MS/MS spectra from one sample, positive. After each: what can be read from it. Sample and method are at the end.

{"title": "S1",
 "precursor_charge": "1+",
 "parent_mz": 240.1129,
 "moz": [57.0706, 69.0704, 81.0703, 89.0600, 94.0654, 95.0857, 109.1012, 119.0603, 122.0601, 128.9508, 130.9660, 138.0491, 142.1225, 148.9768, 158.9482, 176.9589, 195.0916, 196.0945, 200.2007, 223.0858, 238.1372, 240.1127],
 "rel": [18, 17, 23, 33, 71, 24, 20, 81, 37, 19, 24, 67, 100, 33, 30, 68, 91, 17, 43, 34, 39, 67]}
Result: C14H14N3O+; most likely C14H13N3O as [M+H]+. No structure assigned. Elutes at 2062 s.

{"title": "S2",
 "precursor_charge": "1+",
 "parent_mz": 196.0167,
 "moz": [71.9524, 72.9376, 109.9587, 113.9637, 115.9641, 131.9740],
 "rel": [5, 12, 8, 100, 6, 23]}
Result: Reads as inorganic or metal-containing ion. Estimated probability 0.80. Elutes at 2061 s.

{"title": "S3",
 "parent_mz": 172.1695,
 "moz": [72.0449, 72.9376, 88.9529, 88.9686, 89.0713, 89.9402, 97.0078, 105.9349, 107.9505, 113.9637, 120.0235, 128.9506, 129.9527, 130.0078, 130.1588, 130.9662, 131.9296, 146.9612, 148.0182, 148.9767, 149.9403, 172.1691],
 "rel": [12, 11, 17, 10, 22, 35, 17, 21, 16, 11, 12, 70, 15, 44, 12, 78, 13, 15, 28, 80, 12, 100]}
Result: Tentative composition C10H22NO+. Some main peaks are unassigned, so the spectrum may be mixed. Elutes at 2067 s.

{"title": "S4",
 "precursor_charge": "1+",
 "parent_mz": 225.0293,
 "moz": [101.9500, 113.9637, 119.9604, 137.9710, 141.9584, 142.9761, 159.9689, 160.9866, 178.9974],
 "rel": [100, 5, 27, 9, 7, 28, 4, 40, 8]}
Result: Reads as inorganic or metal-containing ion. Estimated probability 0.80. Elutes at 2065 s.

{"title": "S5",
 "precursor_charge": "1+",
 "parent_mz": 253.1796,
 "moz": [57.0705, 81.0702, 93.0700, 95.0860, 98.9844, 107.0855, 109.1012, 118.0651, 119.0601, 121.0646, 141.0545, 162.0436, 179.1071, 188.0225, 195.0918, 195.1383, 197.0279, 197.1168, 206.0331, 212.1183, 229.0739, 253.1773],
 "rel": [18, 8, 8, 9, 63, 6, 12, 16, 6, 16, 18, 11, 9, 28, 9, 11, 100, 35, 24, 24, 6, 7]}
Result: Tentative composition C15H25O3+. Some main peaks are unassigned, so the spectrum may be mixed. Elutes at 2066 s.

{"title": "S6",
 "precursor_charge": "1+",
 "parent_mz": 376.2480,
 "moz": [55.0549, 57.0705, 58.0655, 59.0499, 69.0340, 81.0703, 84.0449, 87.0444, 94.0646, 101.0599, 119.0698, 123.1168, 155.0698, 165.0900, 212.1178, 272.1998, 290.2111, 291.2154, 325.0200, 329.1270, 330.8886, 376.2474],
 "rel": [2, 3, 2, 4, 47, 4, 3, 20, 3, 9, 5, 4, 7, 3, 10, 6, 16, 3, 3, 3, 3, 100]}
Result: Tentative composition C22H34NO4+. Estimated probability 0.83. Elutes at 2069 s.
Assigned peaks: 376.2474 precursor; 290.2111 C18H28NO2+ (loss of C4H6O2); 155.0698 C8H11O3+; 123.1168 C9H15+; 119.0698 C5H11O3+; 101.0599 C5H9O2+; 94.0646 C6H8N+; 87.0444 C4H7O2+; 84.0449 C4H6NO+; 81.0703 C6H9+; 69.0340 C4H5O+; 59.0499 C3H7O+; 58.0655 C3H8N+; 57.0705 C4H9+; 55.0549 C4H7+

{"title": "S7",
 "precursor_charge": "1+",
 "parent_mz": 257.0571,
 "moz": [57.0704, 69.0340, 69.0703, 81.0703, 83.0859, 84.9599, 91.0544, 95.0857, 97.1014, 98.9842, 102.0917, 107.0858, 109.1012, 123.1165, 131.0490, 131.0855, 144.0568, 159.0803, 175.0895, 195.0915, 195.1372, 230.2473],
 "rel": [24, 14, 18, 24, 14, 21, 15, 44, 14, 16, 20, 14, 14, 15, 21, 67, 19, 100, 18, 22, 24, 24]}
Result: Neutral losses: H3PO4 to 159.0803. By mass alone: 159.0803 C11H11O+, 131.0855 C10H11+, 109.1012 C8H13+, 107.0858 C8H11+, 97.1014 C7H13+, 95.0857 C7H11+, 91.0544 C7H7+, 83.0859 C6H11+, 81.0703 C6H9+, 69.0703 C5H9+, 69.0340 C4H5O+, 57.0704 C4H9+. Often a marker: 91.0544 (benzyl or tropylium); isomers are possible. Formula: undetermined. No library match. Elutes at 2077 s.

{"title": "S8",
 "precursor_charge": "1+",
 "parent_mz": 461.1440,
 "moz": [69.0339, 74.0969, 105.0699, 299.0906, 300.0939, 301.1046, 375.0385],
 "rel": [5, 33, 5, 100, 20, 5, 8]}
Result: C23H25O10+; most likely C23H24O10 as [M+H]+. No structure assigned. Elutes at 2064 s.

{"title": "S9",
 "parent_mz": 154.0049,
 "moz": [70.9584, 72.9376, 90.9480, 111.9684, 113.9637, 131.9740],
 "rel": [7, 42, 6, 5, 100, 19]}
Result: Reads as inorganic or metal-containing ion. Estimated probability 0.80. Elutes at 2064 s.

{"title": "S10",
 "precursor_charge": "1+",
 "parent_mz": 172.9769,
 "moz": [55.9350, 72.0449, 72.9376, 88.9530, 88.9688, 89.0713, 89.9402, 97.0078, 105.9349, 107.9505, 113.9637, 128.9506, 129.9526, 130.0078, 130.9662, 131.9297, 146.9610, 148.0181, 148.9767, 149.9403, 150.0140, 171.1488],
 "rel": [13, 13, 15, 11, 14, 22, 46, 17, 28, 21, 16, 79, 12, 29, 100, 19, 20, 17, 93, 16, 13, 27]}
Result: Reads as inorganic or metal-containing ion. Estimated probability 0.80. Elutes at 2063 s.

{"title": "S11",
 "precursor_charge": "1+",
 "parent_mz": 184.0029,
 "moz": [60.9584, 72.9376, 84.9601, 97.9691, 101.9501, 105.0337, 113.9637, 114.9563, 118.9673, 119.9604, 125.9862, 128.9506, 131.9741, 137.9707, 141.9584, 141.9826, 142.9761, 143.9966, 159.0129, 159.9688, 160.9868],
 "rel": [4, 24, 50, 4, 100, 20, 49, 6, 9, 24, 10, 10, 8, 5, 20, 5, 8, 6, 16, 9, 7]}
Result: Reads as inorganic or metal-containing ion. Estimated probability 0.80. Elutes at 2062 s.

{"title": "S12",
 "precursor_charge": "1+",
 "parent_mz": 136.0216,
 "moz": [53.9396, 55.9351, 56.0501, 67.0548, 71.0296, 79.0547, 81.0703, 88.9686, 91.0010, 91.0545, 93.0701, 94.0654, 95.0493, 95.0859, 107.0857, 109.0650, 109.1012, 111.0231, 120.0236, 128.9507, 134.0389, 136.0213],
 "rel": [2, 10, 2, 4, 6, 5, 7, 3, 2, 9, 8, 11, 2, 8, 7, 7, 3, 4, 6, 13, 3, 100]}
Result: Tentative composition C7H6NS+. This spectrum alone may not be enough to confirm it. Elutes at 2063 s.

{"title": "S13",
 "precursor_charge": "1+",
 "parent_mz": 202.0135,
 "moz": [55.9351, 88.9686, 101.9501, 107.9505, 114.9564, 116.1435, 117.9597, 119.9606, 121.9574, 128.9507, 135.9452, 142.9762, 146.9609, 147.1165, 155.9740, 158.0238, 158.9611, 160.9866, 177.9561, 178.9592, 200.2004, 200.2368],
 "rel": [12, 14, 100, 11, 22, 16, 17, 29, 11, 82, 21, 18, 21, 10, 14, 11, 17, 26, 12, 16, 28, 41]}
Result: Reads as inorganic or metal-containing ion. Estimated probability 0.65. Elutes at 2077 s.

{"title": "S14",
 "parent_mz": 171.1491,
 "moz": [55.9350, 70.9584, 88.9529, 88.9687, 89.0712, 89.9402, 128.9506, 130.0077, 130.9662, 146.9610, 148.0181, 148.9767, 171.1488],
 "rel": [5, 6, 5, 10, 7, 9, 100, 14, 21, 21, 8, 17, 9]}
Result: Tentative composition C9H19N2O+. A better scan would help confirm this. Some main peaks are unassigned, so the spectrum may be mixed. Elutes at 2064 s.

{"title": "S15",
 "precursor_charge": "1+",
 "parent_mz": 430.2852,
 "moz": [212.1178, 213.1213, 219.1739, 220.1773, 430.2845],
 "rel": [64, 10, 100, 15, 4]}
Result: Tentative composition C28H36N3O+. Estimated probability 0.63. Elutes at 2073 s.
Assigned peaks: 430.2845 precursor; 219.1739 C15H23O+; 212.1178 C13H14N3+
Candidates for C28H35N3O [M+H]+, with the chance of each: CC(C)(C)c1cc(CNC(=Nc2ccccc2)Nc2ccccc2)cc(C(C)(C)C)c1O (in silico) (13%); something else (87%)

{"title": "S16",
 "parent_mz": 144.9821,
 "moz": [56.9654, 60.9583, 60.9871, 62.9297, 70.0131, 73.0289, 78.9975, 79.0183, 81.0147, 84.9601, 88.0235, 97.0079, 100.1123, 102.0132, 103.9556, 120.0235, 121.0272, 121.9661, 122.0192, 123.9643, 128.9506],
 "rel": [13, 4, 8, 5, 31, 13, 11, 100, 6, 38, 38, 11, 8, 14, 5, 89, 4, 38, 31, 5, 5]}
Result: Neutral losses: C2H4O2 to 84.9601. Formula: undetermined. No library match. Elutes at 2065 s.

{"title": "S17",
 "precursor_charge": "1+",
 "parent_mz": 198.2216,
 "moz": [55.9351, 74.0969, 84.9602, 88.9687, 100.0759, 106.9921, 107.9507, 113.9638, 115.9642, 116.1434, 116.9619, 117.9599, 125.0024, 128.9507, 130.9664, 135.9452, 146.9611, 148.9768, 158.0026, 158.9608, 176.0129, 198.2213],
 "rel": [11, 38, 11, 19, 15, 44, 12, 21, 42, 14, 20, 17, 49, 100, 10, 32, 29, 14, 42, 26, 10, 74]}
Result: Tentative composition C13H28N+. This spectrum alone may not be enough to confirm it. Some main peaks are unassigned, so the spectrum may be mixed. Elutes at 2066 s.

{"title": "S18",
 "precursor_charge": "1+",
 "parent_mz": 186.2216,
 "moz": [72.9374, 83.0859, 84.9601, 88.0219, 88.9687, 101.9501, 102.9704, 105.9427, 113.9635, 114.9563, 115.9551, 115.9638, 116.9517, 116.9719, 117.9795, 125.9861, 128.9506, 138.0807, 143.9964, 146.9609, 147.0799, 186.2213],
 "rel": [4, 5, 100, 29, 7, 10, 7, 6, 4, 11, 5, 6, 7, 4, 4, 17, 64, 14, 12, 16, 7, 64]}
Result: Reads as inorganic or metal-containing ion. Estimated probability 0.80. Elutes at 2063 s.

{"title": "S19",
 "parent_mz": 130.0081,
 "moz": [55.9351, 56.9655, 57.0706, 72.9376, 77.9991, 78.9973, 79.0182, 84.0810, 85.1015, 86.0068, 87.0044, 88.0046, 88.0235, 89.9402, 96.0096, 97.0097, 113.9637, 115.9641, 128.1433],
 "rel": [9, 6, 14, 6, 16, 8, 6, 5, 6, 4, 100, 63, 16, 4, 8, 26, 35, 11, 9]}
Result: Formula: undetermined. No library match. Elutes at 2071 s.

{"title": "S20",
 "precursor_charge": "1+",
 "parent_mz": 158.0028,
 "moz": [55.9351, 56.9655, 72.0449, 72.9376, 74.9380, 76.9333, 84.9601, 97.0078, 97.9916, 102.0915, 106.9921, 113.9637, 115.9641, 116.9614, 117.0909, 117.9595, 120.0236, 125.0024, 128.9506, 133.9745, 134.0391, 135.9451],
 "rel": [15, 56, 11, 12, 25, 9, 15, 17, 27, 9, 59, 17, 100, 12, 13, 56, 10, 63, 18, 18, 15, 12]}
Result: Reads as inorganic or metal-containing ion. Estimated probability 0.80. Elutes at 2063 s.

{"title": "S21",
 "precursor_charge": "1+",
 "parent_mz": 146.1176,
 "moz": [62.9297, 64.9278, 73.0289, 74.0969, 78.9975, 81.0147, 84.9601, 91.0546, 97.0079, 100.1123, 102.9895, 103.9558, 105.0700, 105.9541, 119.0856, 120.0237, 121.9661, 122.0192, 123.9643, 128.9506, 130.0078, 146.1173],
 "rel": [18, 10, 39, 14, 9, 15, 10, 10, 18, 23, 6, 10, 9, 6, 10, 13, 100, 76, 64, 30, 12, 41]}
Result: Tentative composition C7H16NO2+. Some main peaks are unassigned, so the spectrum may be mixed. Elutes at 2074 s.

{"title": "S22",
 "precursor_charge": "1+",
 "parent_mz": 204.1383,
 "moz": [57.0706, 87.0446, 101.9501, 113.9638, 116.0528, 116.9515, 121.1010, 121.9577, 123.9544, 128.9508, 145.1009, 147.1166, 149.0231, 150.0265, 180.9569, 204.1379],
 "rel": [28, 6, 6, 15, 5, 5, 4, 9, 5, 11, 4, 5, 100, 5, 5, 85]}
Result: Tentative composition C13H18NO+. This spectrum alone may not be enough to confirm it. Some main peaks are unassigned, so the spectrum may be mixed. Elutes at 2076 s.

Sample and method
Organism or sample type: Nelumbo nucifera
Acquired on: Q Exactive
Study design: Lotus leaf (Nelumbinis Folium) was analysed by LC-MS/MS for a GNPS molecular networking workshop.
Method: Q Exactive
Material: leaf
Data set: Workshop molecular network
